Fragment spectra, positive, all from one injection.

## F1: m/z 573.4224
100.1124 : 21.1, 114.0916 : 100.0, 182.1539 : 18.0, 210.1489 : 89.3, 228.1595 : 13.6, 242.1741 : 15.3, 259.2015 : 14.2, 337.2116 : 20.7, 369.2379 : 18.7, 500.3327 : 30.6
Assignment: C29H57N4O7+; most likely C29H53N3O7 as [M+NH4]+. No structure assigned. Confidence 0.75. Eluted at 5.2 min.
Fragment ions: m/z 100.1124 C6H14N+; m/z 114.0916 C6H12NO+; m/z 182.1539 C11H20NO+; m/z 210.1489 C12H20NO2+; m/z 228.1595 C12H22NO3+; m/z 259.2015 C13H27N2O3+

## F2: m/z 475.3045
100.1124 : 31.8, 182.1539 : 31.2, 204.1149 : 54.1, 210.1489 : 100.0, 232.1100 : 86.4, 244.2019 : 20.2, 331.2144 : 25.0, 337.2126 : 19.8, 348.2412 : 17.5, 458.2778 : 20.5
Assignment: Fragments with one fitting formula: 100.1124 C6H14N+. Candidate ion formulas, none certain: C27H40N4NaO2+ 0.29. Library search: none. Eluted at 5.2 min.

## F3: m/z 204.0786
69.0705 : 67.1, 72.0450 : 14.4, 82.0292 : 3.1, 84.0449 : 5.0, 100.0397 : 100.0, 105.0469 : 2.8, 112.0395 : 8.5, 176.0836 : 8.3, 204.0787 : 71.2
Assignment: Ion formula probably C9H15ClNO2+. May be an in-source fragment. Confidence 0.64. Eluted at 5.3 min.
Fragment ions: m/z 69.0705 C5H9+; m/z 72.0450 C3H6NO+; m/z 84.0449 C4H6NO+; m/z 100.0397 C4H6NO2+; m/z 112.0395 C5H6NO2+ (loss of C4H9Cl); m/z 176.0836 C8H15ClNO+ (loss of CO); m/z 204.0787 C9H15ClNO2+ precursor

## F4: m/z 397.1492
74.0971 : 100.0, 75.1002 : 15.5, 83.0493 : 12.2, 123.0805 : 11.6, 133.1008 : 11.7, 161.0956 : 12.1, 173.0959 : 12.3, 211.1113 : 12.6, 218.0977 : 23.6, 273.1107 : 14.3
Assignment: C19H25O9+; most likely C19H24O9 as [M+H]+. No structure assigned. Eluted at 4.9 min.

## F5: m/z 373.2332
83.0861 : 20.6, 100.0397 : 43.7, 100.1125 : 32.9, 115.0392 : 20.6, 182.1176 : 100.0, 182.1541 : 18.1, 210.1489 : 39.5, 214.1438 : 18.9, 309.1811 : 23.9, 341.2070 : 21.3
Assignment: [M+H]+ of C18H32N2O6; a weak lead is COC(=O)CCCC(=O)NCCCCCCNC(=O)CCCC(=O)OC or something close to it. Class: Fatty Acyls. Confidence 0.51. Eluted at 5.0 min.
Fragment ions: m/z 83.0861 C6H11+; m/z 100.0397 C4H6NO2+; m/z 100.1125 C6H14N+; m/z 115.0392 C5H7O3+; m/z 182.1176 C10H16NO2+; m/z 182.1541 C11H20NO+; m/z 210.1489 C12H20NO2+; m/z 214.1438 C11H20NO3+; m/z 309.1811 C16H25N2O4+ (loss of C2H8O2); m/z 341.2070 C17H29N2O5+ (loss of CH4O)

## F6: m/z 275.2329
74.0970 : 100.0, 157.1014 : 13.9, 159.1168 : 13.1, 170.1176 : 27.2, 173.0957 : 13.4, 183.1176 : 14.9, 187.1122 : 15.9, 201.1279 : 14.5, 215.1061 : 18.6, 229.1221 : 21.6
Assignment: Composition C14H31N2O3+; not identified further. Another ion of the same compound would help confirm this. Much of the strong signal is not assigned to this ion. Eluted at 5.3 min.

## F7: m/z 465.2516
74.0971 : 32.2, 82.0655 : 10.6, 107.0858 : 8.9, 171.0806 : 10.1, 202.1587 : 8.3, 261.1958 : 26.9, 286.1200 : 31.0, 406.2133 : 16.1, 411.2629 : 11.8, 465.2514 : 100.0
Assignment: Fragments with one fitting formula: 171.0806 C12H11O+, 107.0858 C8H11+, 82.0655 C5H8N+, 74.0971 C4H12N+. No confident formula. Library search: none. Eluted at 5.1 min.

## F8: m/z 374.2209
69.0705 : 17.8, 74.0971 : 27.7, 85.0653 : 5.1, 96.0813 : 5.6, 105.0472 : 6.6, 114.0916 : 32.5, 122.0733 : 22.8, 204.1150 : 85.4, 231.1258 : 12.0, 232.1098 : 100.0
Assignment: Fragments with one fitting formula: 114.0916 C6H12NO+, 96.0813 C6H10N+, 85.0653 C5H9O+, 74.0971 C4H12N+, 69.0705 C5H9+. No confident formula. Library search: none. Eluted at 5.2 min.

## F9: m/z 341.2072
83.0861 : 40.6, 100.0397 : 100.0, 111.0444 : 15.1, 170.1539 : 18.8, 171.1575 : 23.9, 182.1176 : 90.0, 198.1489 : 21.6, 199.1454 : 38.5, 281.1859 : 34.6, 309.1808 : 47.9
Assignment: C17H29N2O5+; most likely C17H28N2O5 as [M+H]+. No structure assigned. Confidence 0.81. Eluted at 5.1 min.
Fragment ions: m/z 83.0861 C6H11+; m/z 100.0397 C4H6NO2+; m/z 111.0444 C6H7O2+; m/z 170.1539 C10H20NO+; m/z 182.1176 C10H16NO2+; m/z 198.1489 C11H20NO2+; m/z 199.1454 C10H19N2O2+; m/z 281.1859 C15H25N2O3+ (loss of C2H4O2); m/z 309.1808 C16H25N2O4+ (loss of CH4O)

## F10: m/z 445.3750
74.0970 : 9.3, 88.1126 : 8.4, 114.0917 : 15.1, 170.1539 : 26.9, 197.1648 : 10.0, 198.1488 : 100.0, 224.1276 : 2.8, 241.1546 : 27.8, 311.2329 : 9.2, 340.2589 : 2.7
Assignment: Fragments with one fitting formula: 170.1539 C10H20NO+, 114.0917 C6H12NO+, 88.1126 C5H14N+, 74.0970 C4H12N+. No confident formula. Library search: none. Eluted at 5.1 min.

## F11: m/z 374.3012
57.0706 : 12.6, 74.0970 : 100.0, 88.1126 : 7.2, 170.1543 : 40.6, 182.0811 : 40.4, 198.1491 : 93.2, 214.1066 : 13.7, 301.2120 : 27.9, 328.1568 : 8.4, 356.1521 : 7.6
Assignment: Fragments with one fitting formula: 170.1543 C10H20NO+, 88.1126 C5H14N+, 74.0970 C4H12N+. Candidate ion formulas, none certain: C19H40N3O4+ 0.09. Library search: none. Eluted at 5.2 min.

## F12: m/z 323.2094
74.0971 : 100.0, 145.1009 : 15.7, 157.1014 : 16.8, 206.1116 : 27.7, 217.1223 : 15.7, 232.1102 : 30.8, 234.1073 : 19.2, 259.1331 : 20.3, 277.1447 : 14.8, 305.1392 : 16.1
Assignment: Fragments with one fitting formula: 157.1014 C12H13+, 74.0971 C4H12N+. No confident formula. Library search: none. Eluted at 4.9 min.

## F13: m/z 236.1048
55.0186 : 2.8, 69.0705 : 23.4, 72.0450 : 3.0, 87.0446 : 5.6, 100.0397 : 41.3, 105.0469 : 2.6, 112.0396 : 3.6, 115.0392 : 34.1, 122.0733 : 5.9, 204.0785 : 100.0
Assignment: C10H19ClNO3+; most likely C10H18ClNO3 as [M+H]+. No structure assigned. Class: Fatty Acyls. Confidence 0.82. Eluted at 5.3 min.
Candidates for C10H18ClNO3 [M+H]+, with the chance of each: COC(=O)CCC(=O)NCCCCCCl (in silico) 23%; none of these 77%
Fragment ions: m/z 69.0705 C5H9+; m/z 87.0446 C4H7O2+; m/z 100.0397 C4H6NO2+; m/z 115.0392 C5H7O3+; m/z 122.0733 C5H13ClN+; m/z 204.0785 C9H15ClNO2+ (loss of CH4O)

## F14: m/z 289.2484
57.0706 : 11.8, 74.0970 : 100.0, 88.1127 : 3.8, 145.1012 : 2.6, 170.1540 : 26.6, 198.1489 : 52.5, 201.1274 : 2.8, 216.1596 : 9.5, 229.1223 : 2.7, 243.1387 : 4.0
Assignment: Ion formula probably C15H33N2O3+. Confidence 0.64. Eluted at 4.9 min.
Fragment ions: m/z 57.0706 C4H9+; m/z 74.0970 C4H12N+; m/z 170.1540 C10H20NO+; m/z 216.1596 C11H22NO3+ (loss of C4H11N)

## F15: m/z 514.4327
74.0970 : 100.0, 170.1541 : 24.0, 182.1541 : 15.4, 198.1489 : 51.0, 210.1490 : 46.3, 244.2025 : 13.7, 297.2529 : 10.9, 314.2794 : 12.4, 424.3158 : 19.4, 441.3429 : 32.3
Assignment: Fragments with one fitting formula: 170.1541 C10H20NO+, 74.0970 C4H12N+. No confident formula. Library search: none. Eluted at 5.2 min.

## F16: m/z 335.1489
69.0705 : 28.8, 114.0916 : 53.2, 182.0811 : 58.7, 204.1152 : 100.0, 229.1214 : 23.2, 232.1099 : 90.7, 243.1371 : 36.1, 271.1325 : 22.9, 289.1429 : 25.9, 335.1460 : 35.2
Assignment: C18H23O6+; most likely C18H22O6 as [M+H]+. No structure assigned. Confidence 0.83. Eluted at 5.2 min.
Fragment ions: m/z 69.0705 C5H9+; m/z 204.1152 C13H16O2+•; m/z 232.1099 C14H16O3+•; m/z 335.1460 C18H23O6+ precursor

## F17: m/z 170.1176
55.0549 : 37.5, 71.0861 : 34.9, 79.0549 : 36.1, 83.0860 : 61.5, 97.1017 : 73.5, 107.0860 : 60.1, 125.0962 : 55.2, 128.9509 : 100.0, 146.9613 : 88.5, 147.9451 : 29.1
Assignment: Composition C9H16NO2+; not identified further. May be an in-source fragment. Confidence 0.92. Eluted at 4.8 min.
Fragment ions: m/z 55.0549 C4H7+; m/z 71.0861 C5H11+ (loss of C4H5NO2); m/z 79.0549 C6H7+ (loss of C3H9NO2); m/z 83.0860 C6H11+ (loss of C3H5NO2); m/z 97.1017 C7H13+ (loss of C2H3NO2); m/z 107.0860 C8H11+ (loss of CH5NO2); m/z 125.0962 C8H13O+ (loss of CH3NO)

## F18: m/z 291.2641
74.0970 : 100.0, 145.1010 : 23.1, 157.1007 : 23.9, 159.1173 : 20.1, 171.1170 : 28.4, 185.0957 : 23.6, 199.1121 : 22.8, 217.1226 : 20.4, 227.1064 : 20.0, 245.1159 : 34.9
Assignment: Fragments with one fitting formula: 74.0970 C4H12N+. No confident formula. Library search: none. Eluted at 5.0 min.

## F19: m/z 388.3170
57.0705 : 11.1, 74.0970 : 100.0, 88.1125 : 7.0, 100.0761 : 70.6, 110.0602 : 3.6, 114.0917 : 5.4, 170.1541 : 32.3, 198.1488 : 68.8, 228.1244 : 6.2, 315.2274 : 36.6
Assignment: Ion formula probably C20H42N3O4+. Confidence 0.54. Eluted at 5.0 min.
Fragment ions: m/z 57.0705 C4H9+; m/z 74.0970 C4H12N+; m/z 88.1125 C5H14N+; m/z 100.0761 C5H10NO+; m/z 114.0917 C6H12NO+; m/z 170.1541 C10H20NO+; m/z 198.1488 C11H20NO2+

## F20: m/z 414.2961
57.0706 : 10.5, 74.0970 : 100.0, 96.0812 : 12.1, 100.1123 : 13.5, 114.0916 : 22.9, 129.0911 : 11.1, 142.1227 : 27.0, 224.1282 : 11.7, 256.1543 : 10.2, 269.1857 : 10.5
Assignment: Ion formula probably C21H40N3O5+. Another ion of the same compound would help confirm this. Confidence 0.58. Eluted at 4.9 min.
Fragment ions: m/z 57.0706 C4H9+; m/z 74.0970 C4H12N+; m/z 96.0812 C6H10N+; m/z 100.1123 C6H14N+; m/z 114.0916 C6H12NO+; m/z 129.0911 C7H13O2+; m/z 142.1227 C8H16NO+; m/z 224.1282 C12H18NO3+; m/z 256.1543 C13H22NO4+; m/z 269.1857 C14H25N2O3+

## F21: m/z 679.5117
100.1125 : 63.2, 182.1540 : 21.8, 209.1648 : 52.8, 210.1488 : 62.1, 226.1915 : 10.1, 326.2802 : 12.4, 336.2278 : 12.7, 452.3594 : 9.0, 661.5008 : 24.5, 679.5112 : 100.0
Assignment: [M+H]+ of C36H66N6O6; a weak lead is O=C1CCCCC(=O)NCCCCCCNC(=O)CCCCC(=O)NCCCCCCNC(=O)CCCCC(=O)NCCCCCCN1 or something close to it. Class: Lactams. Confidence 0.51. Eluted at 5.0 min.
Candidates for C36H66N6O6 [M+H]+, with the chance of each: O=C1CCCCC(=O)NCCCCCCNC(=O)CCCCC(=O)NCCCCCCNC(=O)CCCCC(=O)NCCCCCCN1 35%; none of these 65%
Fragment ions: m/z 100.1125 C6H14N+; m/z 182.1540 C11H20NO+; m/z 209.1648 C12H21N2O+; m/z 210.1488 C12H20NO2+; m/z 226.1915 C12H24N3O+; m/z 326.2802 C18H36N3O2+; m/z 336.2278 C16H28N6O2+•; m/z 452.3594 C24H46N5O3+; m/z 661.5008 C36H65N6O5+ (loss of H2O); m/z 679.5112 C36H67N6O6+ precursor

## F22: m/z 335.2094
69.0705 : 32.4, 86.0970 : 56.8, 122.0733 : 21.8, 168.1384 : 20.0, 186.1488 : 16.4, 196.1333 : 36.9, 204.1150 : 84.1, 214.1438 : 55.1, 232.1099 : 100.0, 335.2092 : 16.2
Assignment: Reads as calcium adduct ion (CaC13H33N3O4+). Confidence 0.56. Eluted at 4.9 min.

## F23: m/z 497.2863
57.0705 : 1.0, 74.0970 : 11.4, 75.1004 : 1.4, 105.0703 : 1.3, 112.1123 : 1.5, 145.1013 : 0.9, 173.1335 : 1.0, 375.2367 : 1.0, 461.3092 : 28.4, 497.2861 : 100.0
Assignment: Ion formula probably C25H41N2O8+. Another ion of the same compound would help confirm this. Eluted at 5.2 min.

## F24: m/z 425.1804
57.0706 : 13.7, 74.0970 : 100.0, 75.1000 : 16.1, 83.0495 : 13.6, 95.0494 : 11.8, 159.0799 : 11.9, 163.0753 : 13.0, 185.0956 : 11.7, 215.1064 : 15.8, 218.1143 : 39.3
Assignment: Ion formula probably C21H29O9+. Eluted at 5.0 min.

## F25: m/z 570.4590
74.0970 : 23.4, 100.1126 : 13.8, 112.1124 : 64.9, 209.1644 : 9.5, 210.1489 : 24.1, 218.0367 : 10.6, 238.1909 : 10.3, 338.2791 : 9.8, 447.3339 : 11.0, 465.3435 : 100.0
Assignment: Fragments with one fitting formula: 112.1124 C7H14N+, 100.1126 C6H14N+, 74.0970 C4H12N+. No confident formula. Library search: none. Eluted at 4.9 min.

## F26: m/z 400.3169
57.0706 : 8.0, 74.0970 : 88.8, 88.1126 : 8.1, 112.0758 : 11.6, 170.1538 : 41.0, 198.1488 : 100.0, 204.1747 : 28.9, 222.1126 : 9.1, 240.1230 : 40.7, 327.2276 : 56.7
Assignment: Fragments with one fitting formula: 112.0758 C6H10NO+, 88.1126 C5H14N+, 74.0970 C4H12N+. No confident formula. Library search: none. Eluted at 5.1 min.

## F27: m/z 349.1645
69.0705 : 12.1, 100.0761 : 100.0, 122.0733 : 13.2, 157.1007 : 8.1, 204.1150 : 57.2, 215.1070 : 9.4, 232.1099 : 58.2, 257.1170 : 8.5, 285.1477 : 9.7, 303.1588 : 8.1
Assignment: C19H25O6+; most likely C19H24O6 as [M+H]+. No structure assigned. Confidence 0.85. Eluted at 5.0 min.
Fragment ions: m/z 69.0705 C5H9+; m/z 122.0733 C8H10O+•; m/z 157.1007 C12H13+; m/z 204.1150 C13H16O2+•; m/z 215.1070 C14H15O2+; m/z 232.1099 C14H16O3+•; m/z 257.1170 C16H17O3+ (loss of C3H8O3)

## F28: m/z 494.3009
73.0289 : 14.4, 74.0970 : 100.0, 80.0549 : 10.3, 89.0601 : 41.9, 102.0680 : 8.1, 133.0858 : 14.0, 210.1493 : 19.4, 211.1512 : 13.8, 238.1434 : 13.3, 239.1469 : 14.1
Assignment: Fragments with one fitting formula: 133.0858 C6H13O3+, 89.0601 C4H9O2+, 74.0970 C4H12N+, 73.0289 C3H5O2+. No confident formula. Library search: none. Eluted at 4.9 min.

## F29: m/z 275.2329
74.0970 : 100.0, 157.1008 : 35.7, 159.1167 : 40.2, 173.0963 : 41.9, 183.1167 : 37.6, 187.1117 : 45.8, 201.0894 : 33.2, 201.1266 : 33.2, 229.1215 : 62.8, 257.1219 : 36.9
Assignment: Fragments with one fitting formula: 74.0970 C4H12N+. No confident formula. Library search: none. Eluted at 4.8 min.

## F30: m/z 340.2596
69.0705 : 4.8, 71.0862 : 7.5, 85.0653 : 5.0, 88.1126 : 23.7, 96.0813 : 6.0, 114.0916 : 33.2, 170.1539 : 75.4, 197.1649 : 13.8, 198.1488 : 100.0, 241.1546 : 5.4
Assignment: Ion formula probably C18H34N3O3+. Confidence 0.78. Eluted at 5.1 min.
Fragment ions: m/z 69.0705 C5H9+; m/z 71.0862 C5H11+; m/z 85.0653 C5H9O+; m/z 88.1126 C5H14N+; m/z 96.0813 C6H10N+; m/z 114.0916 C6H12NO+; m/z 170.1539 C10H20NO+; m/z 197.1649 C11H21N2O+; m/z 198.1488 C11H20NO2+; m/z 241.1546 C12H21N2O3+ (loss of C6H13N)

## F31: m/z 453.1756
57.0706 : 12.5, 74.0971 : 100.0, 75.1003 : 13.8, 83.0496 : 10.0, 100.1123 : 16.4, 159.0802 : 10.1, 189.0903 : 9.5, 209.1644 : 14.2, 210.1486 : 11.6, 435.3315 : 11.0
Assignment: Ion formula probably C22H29O10+. Another ion of the same compound would help confirm this. Much of the strong signal is not assigned to this ion. Eluted at 4.9 min.

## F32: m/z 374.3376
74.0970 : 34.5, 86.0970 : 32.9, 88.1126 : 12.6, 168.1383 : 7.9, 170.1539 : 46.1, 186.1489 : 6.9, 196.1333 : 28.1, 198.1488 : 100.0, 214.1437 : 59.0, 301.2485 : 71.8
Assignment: Fragments with one fitting formula: 170.1539 C10H20NO+, 168.1383 C10H18NO+, 88.1126 C5H14N+, 86.0970 C5H12N+, 74.0970 C4H12N+. Candidate ion formulas, none certain: C20H44N3O3+ 0.16. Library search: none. Eluted at 4.9 min.

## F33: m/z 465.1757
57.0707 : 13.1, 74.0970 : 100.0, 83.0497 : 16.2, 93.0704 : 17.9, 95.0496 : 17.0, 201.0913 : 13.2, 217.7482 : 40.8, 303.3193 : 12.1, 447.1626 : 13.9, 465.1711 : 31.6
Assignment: Ion formula probably C23H29O10+. Eluted at 5.2 min.

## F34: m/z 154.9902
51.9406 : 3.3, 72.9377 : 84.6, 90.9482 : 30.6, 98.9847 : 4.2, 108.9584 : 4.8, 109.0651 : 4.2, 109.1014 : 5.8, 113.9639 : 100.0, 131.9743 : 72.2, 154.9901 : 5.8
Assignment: Likely inorganic or metal-containing ion. Confidence 0.80. Eluted at 5.3 min.

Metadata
Source given for the study: environmental samples
Acquired on: Q Exactive
Study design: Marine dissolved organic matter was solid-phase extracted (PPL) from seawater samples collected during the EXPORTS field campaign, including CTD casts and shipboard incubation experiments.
Setting: shipboard incubation experiment
Method: LC-MS/MS positive mode, Q Exactive
Material: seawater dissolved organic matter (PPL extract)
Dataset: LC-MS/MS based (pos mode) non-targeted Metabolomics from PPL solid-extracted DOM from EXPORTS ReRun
Keywords: dom, EXPORTS, Marine Metabolomics
Accession: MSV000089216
